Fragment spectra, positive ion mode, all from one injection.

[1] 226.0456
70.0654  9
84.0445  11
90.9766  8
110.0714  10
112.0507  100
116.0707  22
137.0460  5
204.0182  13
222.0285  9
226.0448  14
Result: Assigned ions: 112.0507 C4H6N3O+, 110.0714 C5H8N3+, 84.0445 C4H6NO+. Ion formula probably C8H8N3O5+. RT = 0.4 min

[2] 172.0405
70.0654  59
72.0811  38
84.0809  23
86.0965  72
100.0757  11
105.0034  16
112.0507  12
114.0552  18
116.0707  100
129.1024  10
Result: Unassigned. RT = 0.4 min

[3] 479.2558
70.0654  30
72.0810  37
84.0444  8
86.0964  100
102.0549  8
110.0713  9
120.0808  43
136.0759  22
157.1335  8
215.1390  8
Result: Fragments with one fitting formula: 120.0808 C8H10N+, 102.0549 C4H8NO2+, 86.0964 C5H12N+, 84.0444 C4H6NO+, 72.0810 C4H10N+, 70.0654 C4H8N+. RT = 2.4 min

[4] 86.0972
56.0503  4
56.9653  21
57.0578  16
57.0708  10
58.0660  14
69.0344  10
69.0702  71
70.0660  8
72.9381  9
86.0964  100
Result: Precursor loses NH3 to 69.0702, C2H4 to 58.0660. Peaks explained: 69.0702 C5H9+, 58.0660 C3H8N+. Likely formula C5H11N ([M+H]+, ion C5H12N+). RT = 2.5 min.
Chance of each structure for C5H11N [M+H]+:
Piperidine, C1CCNCC1 (0.32)
pentan-2-imine, CCCC(C)=N (0.09)
not listed (0.59)

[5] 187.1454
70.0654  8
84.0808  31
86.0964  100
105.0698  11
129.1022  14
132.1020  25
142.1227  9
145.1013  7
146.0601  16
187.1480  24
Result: Ion formula probably C9H19N2O2+. Possibly formed in the source. RT = 2.5 min

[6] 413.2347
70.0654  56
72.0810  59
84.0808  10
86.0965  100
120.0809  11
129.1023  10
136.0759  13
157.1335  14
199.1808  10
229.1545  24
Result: Fragments with one fitting formula: 120.0809 C8H10N+, 86.0965 C5H12N+, 84.0808 C5H10N+, 72.0810 C4H10N+, 70.0654 C4H8N+. RT = 2.5 min

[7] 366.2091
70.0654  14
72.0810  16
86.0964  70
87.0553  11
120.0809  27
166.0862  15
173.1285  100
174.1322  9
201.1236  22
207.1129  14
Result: Fragments with one fitting formula: 120.0809 C8H10N+, 87.0553 C3H7N2O+, 86.0964 C5H12N+, 72.0810 C4H10N+, 70.0654 C4H8N+. RT = 2.6 min

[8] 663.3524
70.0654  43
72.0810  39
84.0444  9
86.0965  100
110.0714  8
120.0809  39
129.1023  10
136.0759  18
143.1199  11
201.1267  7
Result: Fragments with one fitting formula: 120.0809 C8H10N+, 86.0965 C5H12N+, 84.0444 C4H6NO+, 72.0810 C4H10N+, 70.0654 C4H8N+. RT = 2.6 min

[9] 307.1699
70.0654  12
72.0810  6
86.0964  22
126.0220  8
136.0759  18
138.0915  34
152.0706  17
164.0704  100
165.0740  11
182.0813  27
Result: Fragments with one fitting formula: 86.0964 C5H12N+, 72.0810 C4H10N+, 70.0654 C4H8N+. RT = 2.6 min

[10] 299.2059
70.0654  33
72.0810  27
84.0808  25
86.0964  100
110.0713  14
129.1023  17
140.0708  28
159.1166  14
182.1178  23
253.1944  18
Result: Fragments with one fitting formula: 86.0964 C5H12N+, 84.0808 C5H10N+, 72.0810 C4H10N+, 70.0654 C4H8N+. RT = 2.6 min

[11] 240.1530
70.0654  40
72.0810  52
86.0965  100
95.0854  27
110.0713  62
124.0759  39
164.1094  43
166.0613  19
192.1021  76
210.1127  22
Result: Fragments with one fitting formula: 95.0854 C7H11+, 86.0965 C5H12N+, 72.0810 C4H10N+, 70.0654 C4H8N+. RT = 2.8 min

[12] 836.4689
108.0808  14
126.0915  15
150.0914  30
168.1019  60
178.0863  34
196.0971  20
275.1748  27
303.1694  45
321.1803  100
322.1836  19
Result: Fragments with one fitting formula: 108.0808 C7H10N+. RT = 3.2 min

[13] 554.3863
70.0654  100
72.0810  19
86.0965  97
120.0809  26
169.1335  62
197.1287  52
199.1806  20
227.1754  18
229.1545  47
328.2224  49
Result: Main product ions: 169.1335 C9H17N2O+, 86.0965 C5H12N+, 70.0654 C4H8N+. Likely formula C28H51N5O6 ([M+H]+, ion C28H52N5O6+). RT = 3.2 min

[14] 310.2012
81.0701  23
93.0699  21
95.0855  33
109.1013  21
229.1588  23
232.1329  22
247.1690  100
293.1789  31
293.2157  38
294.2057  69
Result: Main product ions: 247.1690 C16H23O2+, 95.0855 C7H11+. Ion formula probably C17H28NO4+. RT = 3.6 min

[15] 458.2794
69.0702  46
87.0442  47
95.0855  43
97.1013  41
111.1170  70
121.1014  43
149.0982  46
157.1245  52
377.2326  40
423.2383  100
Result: Fragments with one fitting formula: 121.1014 C9H13+, 111.1170 C8H15+, 97.1013 C7H13+, 95.0855 C7H11+, 87.0442 C4H7O2+, 69.0702 C5H9+. RT = 4.5 min

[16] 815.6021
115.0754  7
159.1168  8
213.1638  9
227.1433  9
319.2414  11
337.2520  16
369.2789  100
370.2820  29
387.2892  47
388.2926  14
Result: Fragments with one fitting formula: 159.1168 C12H15+. RT = 5.0 min

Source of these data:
Organism: Mus musculus
Instrument: Q-Exactive
Preparation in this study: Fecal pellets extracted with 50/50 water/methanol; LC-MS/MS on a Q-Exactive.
Run details: latitude and longitude as deposited: 32.84 N, 117.26 W; material: feces; medium: high-fat diet; time: collection 4; cage: 4; dose: 8 weeks; genotype: LDLR knockout; treatment: room air control; extract: 50/50 water/methanol; setting: On counter
Project: Mouse Fecal Metabolites
